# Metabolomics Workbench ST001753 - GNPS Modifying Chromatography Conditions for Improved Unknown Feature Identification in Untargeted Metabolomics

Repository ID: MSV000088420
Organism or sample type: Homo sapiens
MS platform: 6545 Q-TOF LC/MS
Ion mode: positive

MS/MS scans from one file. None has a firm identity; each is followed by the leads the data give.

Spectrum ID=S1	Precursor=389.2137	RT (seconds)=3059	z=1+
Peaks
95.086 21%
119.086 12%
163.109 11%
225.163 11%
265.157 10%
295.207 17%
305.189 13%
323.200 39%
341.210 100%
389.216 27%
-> Ion formula probably C23H33O3S+. Estimated probability 0.57.
Annotated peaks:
- 389.216 precursor
- 341.210 C22H29O3+ loss of CH4S
- 323.200 C22H27O2+ loss of CH6OS
- 305.189 C22H25O+ loss of CH8O2S
- 265.157 C19H21O+ loss of C4H12O2S
- 225.163 C17H21+ loss of C6H12O3S
- 119.086 C9H11+
- 95.086 C7H11+
Candidates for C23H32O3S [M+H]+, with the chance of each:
- 0.38 7-thiomethylspironolactone, CSC1CC2=CC(=O)CCC2(C)C2CCC3(C)C(CCC34CCC(=O)O4)C12
- 0.62 other

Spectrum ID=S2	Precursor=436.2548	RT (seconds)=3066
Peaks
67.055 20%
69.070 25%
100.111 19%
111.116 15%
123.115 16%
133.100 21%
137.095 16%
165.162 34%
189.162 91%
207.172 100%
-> Small ions: 111.116 C8H15+, 100.111 C6H14N+, 69.070 C5H9+.

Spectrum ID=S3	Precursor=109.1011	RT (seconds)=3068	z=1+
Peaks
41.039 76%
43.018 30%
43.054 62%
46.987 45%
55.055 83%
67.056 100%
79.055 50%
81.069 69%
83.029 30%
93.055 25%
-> The ion is C8H13+. Estimated probability 0.99.
Annotated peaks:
- 81.069 C6H9+ loss of C2H4
- 79.055 C6H7+ loss of C2H6
- 55.055 C4H7+ loss of C4H6
- 43.054 C3H7+ loss of C5H6
- 41.039 C3H5+ loss of C5H8

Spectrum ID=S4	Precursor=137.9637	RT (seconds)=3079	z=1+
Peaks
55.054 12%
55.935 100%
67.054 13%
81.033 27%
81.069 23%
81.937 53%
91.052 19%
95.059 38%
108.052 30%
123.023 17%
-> Unassigned.

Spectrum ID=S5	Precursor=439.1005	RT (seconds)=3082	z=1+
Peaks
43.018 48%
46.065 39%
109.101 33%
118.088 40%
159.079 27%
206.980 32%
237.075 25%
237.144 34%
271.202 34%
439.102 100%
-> Small ions: 109.101 C8H13+, 46.065 C2H8N+, 43.018 C2H3O+.

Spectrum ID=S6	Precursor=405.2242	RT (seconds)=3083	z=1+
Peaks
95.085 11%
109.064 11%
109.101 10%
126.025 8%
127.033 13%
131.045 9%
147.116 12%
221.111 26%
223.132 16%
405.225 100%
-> Small ions: 147.116 C11H15+, 109.101 C8H13+, 95.085 C7H11+.

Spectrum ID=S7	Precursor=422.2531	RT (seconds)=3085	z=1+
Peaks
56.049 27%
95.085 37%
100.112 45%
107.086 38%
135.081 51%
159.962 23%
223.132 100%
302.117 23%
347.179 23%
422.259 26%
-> Ion formula probably C23H36NO6+. Estimated probability 0.85.
Annotated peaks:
- 223.132 C13H19O3+ loss of C10H17NO3
- 135.081 C9H11O+
- 107.086 C8H11+
- 100.112 C6H14N+
- 95.085 C7H11+
- 56.049 C3H6N+

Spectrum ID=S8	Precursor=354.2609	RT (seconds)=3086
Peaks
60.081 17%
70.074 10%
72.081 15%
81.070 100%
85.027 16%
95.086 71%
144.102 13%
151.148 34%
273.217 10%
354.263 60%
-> Ion formula probably C20H36NO4+. The call may need more than this one scan. Estimated probability 0.54.
Annotated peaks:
- 354.263 precursor
- 151.148 C11H19+
- 144.102 C7H14NO2+
- 95.086 C7H11+
- 85.027 C4H5O2+
- 81.070 C6H9+
- 72.081 C4H10N+
- 60.081 C3H10N+
